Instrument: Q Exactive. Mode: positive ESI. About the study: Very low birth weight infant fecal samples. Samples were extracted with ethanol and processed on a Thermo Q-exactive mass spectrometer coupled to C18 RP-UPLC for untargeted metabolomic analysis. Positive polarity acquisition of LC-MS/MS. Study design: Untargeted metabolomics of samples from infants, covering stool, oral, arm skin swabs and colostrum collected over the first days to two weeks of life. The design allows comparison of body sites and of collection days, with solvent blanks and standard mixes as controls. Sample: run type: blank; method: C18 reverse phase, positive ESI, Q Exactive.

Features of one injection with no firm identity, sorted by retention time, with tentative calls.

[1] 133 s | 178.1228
{"ions": [[58.066,20,"C3H8N+ dimethyliminium"],[59.073,2],[73.029,6],[88.022,2],[91.054,10,"C7H7+ (C4H9NO lost)"],[105.034,7,"C7H5O+ benzoyl"],[119.049,42,"C8H7O+ from *CC(=O)c1ccccc1"],[120.053,3],[128.951,4],[133.101,1],[146.961,3],[147.044,2],[149.012,1],[149.024,1],[153.956,1],[155.975,3],[161.060,2],[178.123,100,"C11H16NO+ precursor"]]}
Best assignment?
[M]+ of C11H16NO, probably trimethyl(phenacyl)azanium, C[N+](C)(C)CC(=O)c1ccccc1. (p = 0.77).
Candidates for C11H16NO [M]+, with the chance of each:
  trimethyl(phenacyl)azanium, C[N+](C)(C)CC(=O)c1ccccc1: 77%
  none of these: 23%

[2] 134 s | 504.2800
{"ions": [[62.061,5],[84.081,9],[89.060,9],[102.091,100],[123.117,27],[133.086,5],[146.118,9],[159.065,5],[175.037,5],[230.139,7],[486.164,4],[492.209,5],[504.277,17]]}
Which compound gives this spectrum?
Candidate ion formulas, none certain: C24H42NO10+, score 0.58. Under C24H42NO10+: peaks explained: 230.139 C11H20NO4+, 159.065 C7H11O4+, 133.086 C6H13O3+, 123.117 C9H15+, 89.060 C4H9O2+. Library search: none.

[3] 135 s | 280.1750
{"ions": [[57.070,11,"C4H9+"],[58.066,12],[80.948,22],[81.070,32,"C6H9+ (C6H17NO6 lost)"],[97.101,36,"C7H13+ (C5H13NO6 lost)"],[99.044,13,"C5H7O2+ (C7H19NO4 lost)"],[107.049,11,"C7H7O+ (C5H19NO5 lost)"],[107.085,12,"C8H11+ (C4H15NO6 lost)"],[123.117,35,"C9H15+ (C3H11NO6 lost)"],[125.096,55,"C8H13O+ (C4H13NO5 lost)"],[135.080,10,"C9H11O+ (C3H15NO5 lost)"],[149.024,69],[171.125,23],[189.112,71,"C9H17O4+ (C3H9NO2 lost)"],[202.107,23,"C9H16NO4+ (C3H10O2 lost)"],[227.128,100,"C12H19O4+ (2 H2O + NH3 lost)"],[234.962,11],[245.138,96,"C12H21O5+ (H2O + NH3 lost)"]]}
Best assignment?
Ion formula probably C12H26NO6+. (p = 0.83)

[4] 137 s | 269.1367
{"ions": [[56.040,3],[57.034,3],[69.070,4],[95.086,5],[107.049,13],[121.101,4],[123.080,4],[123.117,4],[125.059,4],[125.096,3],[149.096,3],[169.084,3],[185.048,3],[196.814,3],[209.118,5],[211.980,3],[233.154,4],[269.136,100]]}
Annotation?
Small ions: 123.117 C9H15+, 95.086 C7H11+, 69.070 C5H9+, 57.034 C3H5O+. Candidate ion formulas, none certain: C14H21O5+, score 0.10. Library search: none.

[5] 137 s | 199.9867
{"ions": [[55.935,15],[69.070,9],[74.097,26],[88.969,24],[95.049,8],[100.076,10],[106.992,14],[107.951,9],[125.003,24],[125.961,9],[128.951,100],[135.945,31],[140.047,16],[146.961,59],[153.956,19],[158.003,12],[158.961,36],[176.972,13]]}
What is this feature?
Reads as inorganic or metal-containing ion. (p = 0.80)

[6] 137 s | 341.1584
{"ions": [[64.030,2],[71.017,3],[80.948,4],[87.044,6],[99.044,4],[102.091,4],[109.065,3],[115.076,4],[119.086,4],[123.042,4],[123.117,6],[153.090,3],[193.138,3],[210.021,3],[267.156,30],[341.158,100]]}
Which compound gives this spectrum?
Ion formula probably C20H22NO4+. The selected precursor is its M+1 isotope peak.

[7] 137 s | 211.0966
{"ions": [[81.070,5,"C6H9+ (C5H6O4 lost)"],[88.953,6],[95.086,9,"C7H11+ (C4H4O4 lost)"],[105.034,61,"C7H5O+ (C4H10O3 lost)"],[107.086,4,"C8H11+ (C3H4O4 lost)"],[109.101,20,"C8H13+ (C3H2O4 lost)"],[119.085,5,"C9H11+ (C2H4O4 lost)"],[123.080,5,"C8H11O+ (C3H4O3 lost)"],[133.101,6,"C10H13+ (CH2O4 lost)"],[135.117,15],[137.096,4,"C9H13O+ (C2H2O3 lost)"],[149.060,100,"C9H9O2+ (C2H6O2 lost)"],[150.063,12],[151.112,4],[152.006,5],[168.076,8],[175.149,5],[193.159,4]]}
What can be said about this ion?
[M+H]+ of C11H14O4; best candidate, uncertain: 2-(2-Hydroxyethoxy)ethyl benzoate, O=C(OCCOCCO)c1ccccc1. (p = 0.64).
Candidates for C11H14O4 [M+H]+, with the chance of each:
  2-(2-Hydroxyethoxy)ethyl benzoate, O=C(OCCOCCO)c1ccccc1: 64%
  none of these: 36%

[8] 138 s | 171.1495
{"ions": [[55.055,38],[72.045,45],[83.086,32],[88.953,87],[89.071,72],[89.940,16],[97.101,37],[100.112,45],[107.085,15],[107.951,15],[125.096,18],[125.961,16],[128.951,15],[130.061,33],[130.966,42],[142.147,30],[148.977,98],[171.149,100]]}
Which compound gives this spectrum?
Ion C9H19N2O+, likely [M+H]+ of C9H18N2O; structure open.
